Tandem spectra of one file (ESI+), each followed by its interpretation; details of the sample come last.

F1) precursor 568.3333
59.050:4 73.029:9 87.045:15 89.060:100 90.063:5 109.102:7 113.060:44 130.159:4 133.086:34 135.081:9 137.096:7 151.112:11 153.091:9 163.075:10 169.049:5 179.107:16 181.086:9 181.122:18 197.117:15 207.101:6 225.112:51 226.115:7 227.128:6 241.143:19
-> Fragments with one fitting formula: 113.060 C6H9O2+, 109.102 C8H13+, 89.060 C4H9O2+, 87.045 C4H7O2+, 73.029 C3H5O2+. Often a marker: 89.060 (polyethylene glycol unit); isomers are possible. RT 6.7 min.

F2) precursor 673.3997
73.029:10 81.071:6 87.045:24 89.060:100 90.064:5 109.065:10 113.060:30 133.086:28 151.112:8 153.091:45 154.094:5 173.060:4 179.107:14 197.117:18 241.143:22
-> Fragments with one fitting formula: 113.060 C6H9O2+, 109.065 C7H9O+, 89.060 C4H9O2+, 87.045 C4H7O2+, 73.029 C3H5O2+. Often a marker: 89.060 (polyethylene glycol unit); isomers are possible. RT 6.7 min.

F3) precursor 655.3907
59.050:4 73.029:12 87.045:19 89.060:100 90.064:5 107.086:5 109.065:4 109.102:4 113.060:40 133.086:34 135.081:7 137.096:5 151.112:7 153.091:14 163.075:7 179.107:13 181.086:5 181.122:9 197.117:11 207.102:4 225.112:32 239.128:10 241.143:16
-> Fragments with one fitting formula: 113.060 C6H9O2+, 89.060 C4H9O2+, 87.045 C4H7O2+, 73.029 C3H5O2+. Often a marker: 89.060 (polyethylene glycol unit); isomers are possible. RT 6.7 min.

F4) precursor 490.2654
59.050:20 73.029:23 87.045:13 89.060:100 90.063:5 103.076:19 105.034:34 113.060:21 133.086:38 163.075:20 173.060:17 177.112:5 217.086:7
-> Fragments with one fitting formula: 113.060 C6H9O2+, 103.076 C5H11O2+, 89.060 C4H9O2+, 73.029 C3H5O2+, 59.050 C3H7O+. Often a marker: 89.060 (polyethylene glycol unit); isomers are possible. RT 6.7 min.

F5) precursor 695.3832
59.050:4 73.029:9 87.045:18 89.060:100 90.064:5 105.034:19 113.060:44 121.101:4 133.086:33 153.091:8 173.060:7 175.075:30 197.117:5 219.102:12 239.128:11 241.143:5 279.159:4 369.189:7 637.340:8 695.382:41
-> Fragments with one fitting formula: 113.060 C6H9O2+, 89.060 C4H9O2+, 87.045 C4H7O2+, 73.029 C3H5O2+. Often a marker: 89.060 (polyethylene glycol unit); isomers are possible. RT 6.7 min.

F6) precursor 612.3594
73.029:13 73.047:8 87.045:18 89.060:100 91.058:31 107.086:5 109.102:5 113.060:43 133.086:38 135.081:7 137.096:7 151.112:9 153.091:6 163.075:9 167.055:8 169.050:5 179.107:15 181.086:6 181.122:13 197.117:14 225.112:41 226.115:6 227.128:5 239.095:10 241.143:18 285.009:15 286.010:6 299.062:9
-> Fragments with one fitting formula: 113.060 C6H9O2+, 109.102 C8H13+, 89.060 C4H9O2+, 87.045 C4H7O2+, 73.029 C3H5O2+. Often a marker: 89.060 (polyethylene glycol unit); isomers are possible. RT 6.7 min.

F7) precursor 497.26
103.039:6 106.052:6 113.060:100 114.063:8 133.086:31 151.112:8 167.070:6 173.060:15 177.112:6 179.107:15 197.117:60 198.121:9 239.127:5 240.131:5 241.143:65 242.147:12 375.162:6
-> Fragments with one fitting formula: 113.060 C6H9O2+, 103.039 C4H7O3+. RT 6.7 min.

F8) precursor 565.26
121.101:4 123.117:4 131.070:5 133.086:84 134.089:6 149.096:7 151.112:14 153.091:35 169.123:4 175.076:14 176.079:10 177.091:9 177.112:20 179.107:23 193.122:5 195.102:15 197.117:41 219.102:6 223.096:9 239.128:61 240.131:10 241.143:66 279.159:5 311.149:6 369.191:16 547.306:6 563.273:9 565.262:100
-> Fragments with one fitting formula: 123.117 C9H15+, 121.101 C9H13+. RT 6.8 min.

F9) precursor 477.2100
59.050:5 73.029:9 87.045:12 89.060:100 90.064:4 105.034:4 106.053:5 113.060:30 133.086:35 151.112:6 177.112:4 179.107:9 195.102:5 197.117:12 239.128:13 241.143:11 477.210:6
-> Fragments with one fitting formula: 113.060 C6H9O2+, 89.060 C4H9O2+, 87.045 C4H7O2+, 73.029 C3H5O2+, 59.050 C3H7O+. Often a marker: 89.060 (polyethylene glycol unit); isomers are possible. RT 6.8 min.

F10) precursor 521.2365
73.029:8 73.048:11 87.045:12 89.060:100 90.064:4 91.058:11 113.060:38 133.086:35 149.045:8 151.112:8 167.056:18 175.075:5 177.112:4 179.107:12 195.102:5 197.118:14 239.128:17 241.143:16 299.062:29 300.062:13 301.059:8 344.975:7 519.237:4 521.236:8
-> Fragments with one fitting formula: 113.060 C6H9O2+, 89.060 C4H9O2+, 87.045 C4H7O2+, 73.029 C3H5O2+. Often a marker: 89.060 (polyethylene glycol unit); isomers are possible. RT 6.8 min.

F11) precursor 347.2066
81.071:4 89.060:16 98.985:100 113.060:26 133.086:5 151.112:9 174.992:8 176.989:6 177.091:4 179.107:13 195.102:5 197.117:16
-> Fragments with one fitting formula: 113.060 C6H9O2+, 89.060 C4H9O2+. Often a marker: 89.060 (polyethylene glycol unit); isomers are possible. RT 6.8 min.

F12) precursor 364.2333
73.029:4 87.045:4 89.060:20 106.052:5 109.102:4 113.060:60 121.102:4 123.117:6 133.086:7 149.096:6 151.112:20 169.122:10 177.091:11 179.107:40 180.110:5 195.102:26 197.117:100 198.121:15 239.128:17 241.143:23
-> Fragments with one fitting formula: 123.117 C9H15+, 113.060 C6H9O2+, 89.060 C4H9O2+. Often a marker: 89.060 (polyethylene glycol unit); isomers are possible. RT 6.8 min.

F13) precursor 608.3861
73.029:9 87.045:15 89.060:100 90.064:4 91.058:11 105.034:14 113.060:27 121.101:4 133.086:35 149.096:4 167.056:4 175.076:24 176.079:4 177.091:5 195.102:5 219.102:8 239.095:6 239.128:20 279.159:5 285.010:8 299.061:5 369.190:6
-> Fragments with one fitting formula: 113.060 C6H9O2+, 89.060 C4H9O2+, 87.045 C4H7O2+, 73.029 C3H5O2+. Often a marker: 89.060 (polyethylene glycol unit); isomers are possible. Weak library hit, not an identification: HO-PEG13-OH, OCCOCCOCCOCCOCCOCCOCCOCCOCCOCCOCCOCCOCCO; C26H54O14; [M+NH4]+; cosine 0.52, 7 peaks. RT 6.8 min.

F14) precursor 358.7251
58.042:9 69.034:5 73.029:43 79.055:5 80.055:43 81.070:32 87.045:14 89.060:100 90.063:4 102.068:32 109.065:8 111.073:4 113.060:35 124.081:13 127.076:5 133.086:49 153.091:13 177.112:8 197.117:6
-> Fragments with one fitting formula: 113.060 C6H9O2+, 89.060 C4H9O2+, 87.045 C4H7O2+, 81.070 C6H9+, 73.029 C3H5O2+. Often a marker: 89.060 (polyethylene glycol unit); isomers are possible. RT 6.8 min.

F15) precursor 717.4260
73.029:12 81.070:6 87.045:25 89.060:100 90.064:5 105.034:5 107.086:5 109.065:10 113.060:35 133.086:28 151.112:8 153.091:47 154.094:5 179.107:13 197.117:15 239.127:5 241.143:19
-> Fragments with one fitting formula: 113.060 C6H9O2+, 109.065 C7H9O+, 89.060 C4H9O2+, 87.045 C4H7O2+, 73.029 C3H5O2+. Often a marker: 89.060 (polyethylene glycol unit); isomers are possible. RT 6.8 min.

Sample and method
Source: Theonella swinhoei
Mass spectrometer: Q Exactive
Study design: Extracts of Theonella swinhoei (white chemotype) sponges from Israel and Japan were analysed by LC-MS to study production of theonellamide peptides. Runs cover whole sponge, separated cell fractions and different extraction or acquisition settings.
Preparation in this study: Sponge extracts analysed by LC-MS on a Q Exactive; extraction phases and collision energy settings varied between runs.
Project: Theonella swinhoei (white chemotype)
